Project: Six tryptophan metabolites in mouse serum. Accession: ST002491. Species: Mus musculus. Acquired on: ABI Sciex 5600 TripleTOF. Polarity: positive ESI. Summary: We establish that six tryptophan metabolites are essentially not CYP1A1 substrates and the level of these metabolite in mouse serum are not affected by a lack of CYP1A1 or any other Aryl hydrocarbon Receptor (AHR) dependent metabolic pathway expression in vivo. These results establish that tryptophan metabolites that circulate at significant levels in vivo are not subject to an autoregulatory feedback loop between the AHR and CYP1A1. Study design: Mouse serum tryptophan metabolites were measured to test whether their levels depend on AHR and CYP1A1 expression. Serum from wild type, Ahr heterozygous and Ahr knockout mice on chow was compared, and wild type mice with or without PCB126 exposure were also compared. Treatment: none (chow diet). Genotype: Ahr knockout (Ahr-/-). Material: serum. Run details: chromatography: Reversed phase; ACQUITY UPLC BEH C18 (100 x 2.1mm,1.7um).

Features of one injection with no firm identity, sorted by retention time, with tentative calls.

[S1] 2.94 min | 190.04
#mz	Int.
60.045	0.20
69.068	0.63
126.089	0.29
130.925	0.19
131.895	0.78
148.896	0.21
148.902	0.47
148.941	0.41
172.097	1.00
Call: Likely inorganic or metal-containing ion. This scan alone may not settle the call.

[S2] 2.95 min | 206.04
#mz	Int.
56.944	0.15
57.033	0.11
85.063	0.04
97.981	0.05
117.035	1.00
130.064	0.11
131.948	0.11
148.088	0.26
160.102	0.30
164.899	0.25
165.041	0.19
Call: Likely siloxane background ion. This scan alone may not settle the call.

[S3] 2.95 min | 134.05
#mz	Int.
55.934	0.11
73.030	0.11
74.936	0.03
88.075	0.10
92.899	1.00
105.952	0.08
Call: Likely inorganic or metal-containing ion. This scan alone may not settle the call.

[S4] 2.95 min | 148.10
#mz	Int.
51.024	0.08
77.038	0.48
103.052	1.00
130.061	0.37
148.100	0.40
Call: Likely inorganic or metal-containing ion. This scan alone may not settle the call.

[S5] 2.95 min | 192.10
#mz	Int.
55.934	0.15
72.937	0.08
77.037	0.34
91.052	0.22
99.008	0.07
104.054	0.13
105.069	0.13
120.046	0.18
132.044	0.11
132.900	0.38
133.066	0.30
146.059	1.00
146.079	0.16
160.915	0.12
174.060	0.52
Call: Likely inorganic or metal-containing ion. This scan alone may not settle the call.

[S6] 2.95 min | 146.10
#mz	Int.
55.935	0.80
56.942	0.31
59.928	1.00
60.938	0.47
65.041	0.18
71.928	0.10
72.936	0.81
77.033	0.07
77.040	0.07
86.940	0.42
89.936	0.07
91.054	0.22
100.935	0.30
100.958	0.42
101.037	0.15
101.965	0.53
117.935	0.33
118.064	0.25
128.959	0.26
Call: Likely inorganic or metal-containing ion. The spectrum may be mixed.

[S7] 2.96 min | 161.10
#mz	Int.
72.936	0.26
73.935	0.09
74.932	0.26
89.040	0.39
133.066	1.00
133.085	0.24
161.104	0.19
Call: Likely inorganic or metal-containing ion. This scan alone may not settle the call.

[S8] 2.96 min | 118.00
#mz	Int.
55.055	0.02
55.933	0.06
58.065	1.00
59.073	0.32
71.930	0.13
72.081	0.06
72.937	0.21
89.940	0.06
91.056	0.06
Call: Likely inorganic or metal-containing ion. This scan alone may not settle the call.
